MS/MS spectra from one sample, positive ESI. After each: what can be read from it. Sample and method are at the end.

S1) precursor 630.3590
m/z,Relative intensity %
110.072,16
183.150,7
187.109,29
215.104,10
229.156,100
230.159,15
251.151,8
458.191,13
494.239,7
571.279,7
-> Unassigned. Elutes at 4.3 min.

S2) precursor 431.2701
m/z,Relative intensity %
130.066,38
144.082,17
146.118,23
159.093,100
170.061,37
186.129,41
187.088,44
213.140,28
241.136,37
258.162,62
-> C23H35N4O4+; most likely C23H34N4O4 as [M+H]+. No structure assigned. Elutes at 4.3 min.
Assigned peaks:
  258.162 = C15H20N3O+
  241.136 = C15H17N2O+
  213.140 = C14H17N2+
  187.088 = C11H11N2O+
  186.129 = C13H16N+
  170.061 = C11H8NO+
  159.093 = C10H11N2+
  146.118 = C7H16NO2+
  144.082 = C10H10N+
  130.066 = C9H8N+

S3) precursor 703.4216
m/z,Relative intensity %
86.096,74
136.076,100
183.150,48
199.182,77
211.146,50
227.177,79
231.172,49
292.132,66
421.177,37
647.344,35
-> Low-mass fragments fit 86.096 C5H12N+. Often a marker: 86.096 (leucine or isoleucine immonium); isomers are possible. Elutes at 4.6 min.

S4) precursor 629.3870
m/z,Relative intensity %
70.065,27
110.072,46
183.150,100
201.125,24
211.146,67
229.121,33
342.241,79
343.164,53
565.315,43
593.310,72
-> Ion formula probably C29H53N6O9+. This spectrum alone may not be enough to confirm it. Elutes at 4.5 min.
Assigned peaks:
  565.315 = C27H43N5O8+•
  201.125 = C9H17N2O3+
  183.150 = C10H19N2O+
  110.072 = C5H8N3+
  70.065 = C4H8N+

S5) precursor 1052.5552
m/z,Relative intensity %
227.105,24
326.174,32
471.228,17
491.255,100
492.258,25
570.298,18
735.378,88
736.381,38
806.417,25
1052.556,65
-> [M+H]+ of C55H73N9O12; a weak lead is CC(NC(=O)C(NC(=O)C(N)Cc1ccccc1)C(C)C)C(=O)N1CCCC1C(=O)NC(Cc1ccccc1)C(=O)N1CCCC1C(=O)NC(CCC(=O)O)C(=O)NC(C(=O)NC(Cc1ccccc1)C(=O)O)C(C)C or something close to it. Likely class: Carboxylic acids and derivatives. Elutes at 4.5 min.
Chance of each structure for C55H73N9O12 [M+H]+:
  CC(NC(=O)C(NC(=O)C(N)Cc1ccccc1)C(C)C)C(=O)N1CCCC1C(=O)NC(Cc1ccccc1)C(=O)N1CCCC1C(=O)NC(CCC(=O)O)C(=O)NC(C(=O)NC(Cc1ccccc1)C(=O)O)C(C)C, p=0.67
  none of these, p=0.33

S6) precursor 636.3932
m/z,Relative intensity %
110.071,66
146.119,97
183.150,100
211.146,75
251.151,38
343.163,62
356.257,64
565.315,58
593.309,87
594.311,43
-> Low-mass fragments fit 146.119 C7H16NO2+. Elutes at 4.7 min.

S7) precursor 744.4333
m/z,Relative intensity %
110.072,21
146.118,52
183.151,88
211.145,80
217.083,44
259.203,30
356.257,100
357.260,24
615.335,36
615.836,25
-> Unassigned. Elutes at 4.7 min.

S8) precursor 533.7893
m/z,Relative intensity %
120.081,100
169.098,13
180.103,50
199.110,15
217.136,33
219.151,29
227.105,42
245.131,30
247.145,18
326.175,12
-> Unknown. Elutes at 4.8 min.

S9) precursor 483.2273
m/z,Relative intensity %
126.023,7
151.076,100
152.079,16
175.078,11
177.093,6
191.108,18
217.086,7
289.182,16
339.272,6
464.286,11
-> C24H35O10+; most likely C24H34O10 as [M+H]+. No structure assigned. Elutes at 4.6 min.
Assigned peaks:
  289.182 = C18H25O3+
  217.086 = C13H13O3+
  191.108 = C12H15O2+
  151.076 = C9H11O2+

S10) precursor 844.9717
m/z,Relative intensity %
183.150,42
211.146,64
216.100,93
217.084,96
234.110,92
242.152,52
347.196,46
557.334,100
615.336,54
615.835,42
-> No annotation. Elutes at 4.3 min.

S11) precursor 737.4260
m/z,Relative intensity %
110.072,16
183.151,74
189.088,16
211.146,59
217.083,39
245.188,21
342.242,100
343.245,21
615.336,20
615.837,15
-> Unknown. Elutes at 4.5 min.

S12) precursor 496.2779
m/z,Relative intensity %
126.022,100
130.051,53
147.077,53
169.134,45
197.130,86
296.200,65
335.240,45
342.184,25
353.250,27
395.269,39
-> Ion formula probably C26H42NO6S+. A better scan would help confirm this. Elutes at 4.2 min.
Assigned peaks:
  395.269 = C22H37NO5+•
  335.240 = C21H35OS+
  130.051 = C5H8NO3+
  126.022 = C2H8NO3S+
Chance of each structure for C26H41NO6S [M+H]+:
  CC(CCC(=O)NCCS(=O)(=O)O)C1CCC2C3C(O)CC4=CC(=O)CCC4(C)C3CCC12C, p=0.13
  CC(CCC(=O)NCCS(=O)(=O)O)C1CCC2C3CCC4CC(=O)CCC4(C)C3=CC(O)C12C (in silico), p=0.03
  none of these, p=0.84

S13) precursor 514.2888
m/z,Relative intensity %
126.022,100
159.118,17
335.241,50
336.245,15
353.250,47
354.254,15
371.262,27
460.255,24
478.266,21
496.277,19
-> [M+H]+ of C26H43NO7S; best candidate, uncertain: 7-oxo-taurodeoxycholate, CC(CCC(=O)NCCS(=O)(=O)O)C1CCC2C3C(=O)CC4CC(O)CCC4(C)C3CC(O)C12C. Likely class: Steroids and steroid derivatives. Elutes at 4.2 min.
Assigned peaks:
  496.277 = C26H42NO6S+ loss of H2O
  478.266 = C26H40NO5S+ loss of 2 H2O
  460.255 = C26H38NO4S+ loss of 3 H2O
  335.241 = C21H35OS+
  159.118 = C12H15+
  126.022 = C2H8NO3S+
Chance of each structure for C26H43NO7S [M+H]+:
  7-oxo-taurodeoxycholate, CC(CCC(=O)NCCS(=O)(=O)O)C1CCC2C3C(=O)CC4CC(O)CCC4(C)C3CC(O)C12C, p=0.65
  none of these, p=0.35

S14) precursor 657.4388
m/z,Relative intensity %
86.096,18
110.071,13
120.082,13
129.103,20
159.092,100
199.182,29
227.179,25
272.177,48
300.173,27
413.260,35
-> C35H57N6O6+; most likely C35H56N6O6 as [M+H]+. No structure assigned. Elutes at 4.7 min.
Assigned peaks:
  300.173 = C17H22N3O2+
  272.177 = C16H22N3O+
  227.179 = C17H23+
  199.182 = C11H23N2O+
  159.092 = C10H11N2+
  110.071 = C5H8N3+
  86.096 = C5H12N+

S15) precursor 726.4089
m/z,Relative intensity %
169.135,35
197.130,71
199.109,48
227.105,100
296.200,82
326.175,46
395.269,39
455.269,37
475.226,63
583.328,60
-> Low-mass fragments fit 169.135 C9H17N2O+. Elutes at 4.5 min.

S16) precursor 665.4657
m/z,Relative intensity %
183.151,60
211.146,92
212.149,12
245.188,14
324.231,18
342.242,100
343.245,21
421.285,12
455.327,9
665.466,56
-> C34H61N6O7+; most likely C34H60N6O7 as [M+H]+. No structure assigned. Likely class: Carboxylic acids and derivatives. Elutes at 4.4 min.
Assigned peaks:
  665.466 = precursor
  421.285 = C24H39NO5+•
  245.188 = C12H25N2O3+
  211.146 = C11H19N2O2+
  183.151 = C10H19N2O+

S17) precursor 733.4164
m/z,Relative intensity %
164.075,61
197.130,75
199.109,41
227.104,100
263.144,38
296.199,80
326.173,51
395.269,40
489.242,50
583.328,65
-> No confident match or formula. Elutes at 4.7 min.

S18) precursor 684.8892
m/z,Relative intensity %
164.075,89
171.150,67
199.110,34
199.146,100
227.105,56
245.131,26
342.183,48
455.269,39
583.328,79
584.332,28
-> Low-mass fragments fit 171.150 C9H19N2O+. Elutes at 4.6 min.

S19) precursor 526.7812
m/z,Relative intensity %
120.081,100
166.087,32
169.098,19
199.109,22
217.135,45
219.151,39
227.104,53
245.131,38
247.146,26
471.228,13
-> Unknown. Elutes at 4.4 min.

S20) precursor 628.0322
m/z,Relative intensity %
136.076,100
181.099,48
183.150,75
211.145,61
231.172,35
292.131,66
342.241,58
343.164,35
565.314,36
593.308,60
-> Not annotated. Elutes at 4.4 min.

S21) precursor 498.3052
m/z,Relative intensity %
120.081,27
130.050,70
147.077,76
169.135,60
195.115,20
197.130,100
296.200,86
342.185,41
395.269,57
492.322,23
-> Low-mass fragments fit 169.135 C9H17N2O+, 130.050 C5H8NO3+. Elutes at 4.2 min.

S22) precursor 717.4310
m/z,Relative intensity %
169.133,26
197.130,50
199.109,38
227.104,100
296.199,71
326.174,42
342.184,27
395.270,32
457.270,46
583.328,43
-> Not annotated. Elutes at 4.6 min.

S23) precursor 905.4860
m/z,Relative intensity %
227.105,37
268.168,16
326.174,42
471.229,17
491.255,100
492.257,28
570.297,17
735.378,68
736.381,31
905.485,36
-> [M+H]+ of C46H64N8O11; probably CC(NC(=O)C(N)C(C)C)C(=O)N1CCCC1C(=O)NC(Cc1ccccc1)C(=O)N1CCCC1C(=O)NC(CCC(=O)O)C(=O)NC(C(=O)NC(Cc1ccccc1)C(=O)O)C(C)C or a near isomer. Likely class: Carboxylic acids and derivatives. Elutes at 4.2 min.
Chance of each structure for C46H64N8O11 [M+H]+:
  CC(NC(=O)C(N)C(C)C)C(=O)N1CCCC1C(=O)NC(Cc1ccccc1)C(=O)N1CCCC1C(=O)NC(CCC(=O)O)C(=O)NC(C(=O)NC(Cc1ccccc1)C(=O)O)C(C)C, p=0.78
  none of these, p=0.22

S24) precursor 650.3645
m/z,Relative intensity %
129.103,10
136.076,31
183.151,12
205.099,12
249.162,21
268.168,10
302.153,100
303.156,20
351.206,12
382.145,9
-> Not annotated. Elutes at 4.3 min.

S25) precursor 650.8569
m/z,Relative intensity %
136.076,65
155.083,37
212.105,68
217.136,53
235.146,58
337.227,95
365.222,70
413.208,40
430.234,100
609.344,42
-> No confident match or formula. Elutes at 4.2 min.

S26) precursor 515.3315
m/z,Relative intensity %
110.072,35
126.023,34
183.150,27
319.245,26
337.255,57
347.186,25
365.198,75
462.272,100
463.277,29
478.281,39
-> Not annotated. Elutes at 4.5 min.

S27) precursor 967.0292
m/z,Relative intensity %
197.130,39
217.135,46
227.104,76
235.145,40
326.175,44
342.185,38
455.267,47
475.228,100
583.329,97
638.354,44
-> No annotation. Elutes at 4.7 min.

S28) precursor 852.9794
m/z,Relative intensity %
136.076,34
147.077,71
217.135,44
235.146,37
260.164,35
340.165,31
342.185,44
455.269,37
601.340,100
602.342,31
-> Low-mass fragments fit 136.076 C8H10NO+. Often a marker: 136.076 (tyrosine immonium); isomers are possible. Elutes at 4.6 min.

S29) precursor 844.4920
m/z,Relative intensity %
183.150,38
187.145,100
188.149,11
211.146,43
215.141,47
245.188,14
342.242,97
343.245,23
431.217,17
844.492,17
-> No confident match or formula. Elutes at 4.6 min.

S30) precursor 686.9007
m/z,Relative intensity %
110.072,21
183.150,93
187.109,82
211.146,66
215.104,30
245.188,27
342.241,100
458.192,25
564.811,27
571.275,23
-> Not annotated. Elutes at 4.5 min.

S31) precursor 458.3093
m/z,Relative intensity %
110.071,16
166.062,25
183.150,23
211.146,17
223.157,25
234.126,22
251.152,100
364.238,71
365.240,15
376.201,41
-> Unassigned. Elutes at 4.4 min.

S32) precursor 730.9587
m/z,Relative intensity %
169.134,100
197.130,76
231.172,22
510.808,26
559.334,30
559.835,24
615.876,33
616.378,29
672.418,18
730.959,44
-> No annotation. Elutes at 4.4 min.

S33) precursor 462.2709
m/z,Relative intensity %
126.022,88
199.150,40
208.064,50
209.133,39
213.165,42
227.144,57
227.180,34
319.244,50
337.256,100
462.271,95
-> Ion formula probably C26H40NO4S+. Elutes at 4.4 min.
Assigned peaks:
  462.271 = precursor
  227.180 = C17H23+
  227.144 = C16H19O+
  213.165 = C16H21+
  209.133 = C16H17+
  208.064 = C7H14NO4S+
  126.022 = C2H8NO3S+

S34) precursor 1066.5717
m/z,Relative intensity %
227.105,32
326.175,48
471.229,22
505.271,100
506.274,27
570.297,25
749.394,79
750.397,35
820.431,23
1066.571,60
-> C56H76N9O12+; most likely C56H75N9O12 as [M+H]+. No structure assigned. Likely class: Carboxylic acids and derivatives. Elutes at 4.8 min.
Assigned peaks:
  1066.571 = precursor
  227.105 = C11H11N6+
Chance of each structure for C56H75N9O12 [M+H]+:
  COC(=O)C(Cc1ccccc1)NC(=O)C(NC(=O)C(CCC(=O)O)NC(=O)C1CCCN1C(=O)C(Cc1ccccc1)NC(=O)C1CCCN1C(=O)C(C)NC(=O)C(NC(=O)C(N)Cc1ccccc1)C(C)C)C(C)C (in silico), p=0.15
  none of these, p=0.85

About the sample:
Organism: Mus musculus
Mass spectrometer: impact
Method: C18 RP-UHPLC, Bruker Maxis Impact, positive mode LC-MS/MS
